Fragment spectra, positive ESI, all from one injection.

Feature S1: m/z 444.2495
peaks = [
    (97.076,126,"C5H9N2+"),
    (98.083,40),
    (111.092,107,"C6H11N2+"),
    (113.108,62,"C6H13N2+"),
    (115.087,36),
    (121.085,27),
    (134.096,35),
    (155.118,86,"C8H15N2O+"),
    (163.073,28),
    (186.091,43,"C12H12NO+"),
    (203.117,26),
    (236.129,38),
    (245.152,58),
    (248.175,53,"C14H22N3O+"),
    (254.079,40),
    (260.176,1000,"C15H22N3O+"),
    (261.178,219),
    (262.182,28),
    (263.138,30),
    (264.146,176,"C14H20N2O3+•"),
    (265.148,30),
    (277.152,74),
    (279.170,207,"C15H23N2O3+"),
    (280.175,45),
    (286.195,46),
    (293.148,46,"C15H21N2O4+"),
    (426.243,45),
    (444.251,355,"precursor")
]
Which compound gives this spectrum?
[M+H]+ of C24H33N3O5; a weak lead is COc1ccccc1OCC(O)C[N+]1([O-])CCN(CC(=O)Nc2c(C)cccc2C)CC1 or something close to it. Retention time: 273 s.
Ranked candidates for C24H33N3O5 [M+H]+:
  COc1ccccc1OCC(O)C[N+]1([O-])CCN(CC(=O)Nc2c(C)cccc2C)CC1, p=0.23
  COc1ccccc1OCC(O)CN1CC[N+]([O-])(CC(=O)Nc2c(C)cccc2C)CC1, p=0.03
  something else, p=0.74

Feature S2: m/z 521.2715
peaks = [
    (131.003,60),
    (141.018,55,"C6H5O4+"),
    (163.001,58,"C6H4NaO4+"),
    (199.023,62,"C8H7O6+"),
    (199.062,49),
    (222.050,53),
    (234.031,69),
    (264.004,81),
    (268.058,107,"C12H12O7+•"),
    (269.066,88,"C12H13O7+"),
    (284.028,155),
    (286.022,83),
    (304.036,197),
    (310.005,112),
    (330.015,74),
    (345.239,1000,"C20H34NaO3+"),
    (346.244,313),
    (347.254,173,"C20H36NaO3+"),
    (521.275,53,"precursor")
]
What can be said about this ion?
Ion formula probably C26H42NaO9+. Retention time: 331 s.

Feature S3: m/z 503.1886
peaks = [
    (131.086,32),
    (171.116,95,"C13H15+"),
    (181.084,98),
    (197.114,15),
    (223.096,26),
    (227.106,11),
    (235.064,28),
    (245.075,16),
    (250.154,11),
    (253.074,36),
    (254.078,11),
    (259.080,12),
    (262.160,24),
    (263.089,1000,"C12H16NaO5+"),
    (264.092,154),
    (265.098,13),
    (271.085,79),
    (272.091,14),
    (281.106,12),
    (379.044,10),
    (417.179,18),
    (466.273,230),
    (467.276,89),
    (468.281,15),
    (484.286,130),
    (485.286,24)
]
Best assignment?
Ion formula probably C24H32NaO10+. Retention time: 314 s.

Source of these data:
Species: Homo sapiens
Instrument: maXis
Run details: clinical group: HIV+, Lifetime MDD; mdd onset: After HIV; material: blood plasma
Title: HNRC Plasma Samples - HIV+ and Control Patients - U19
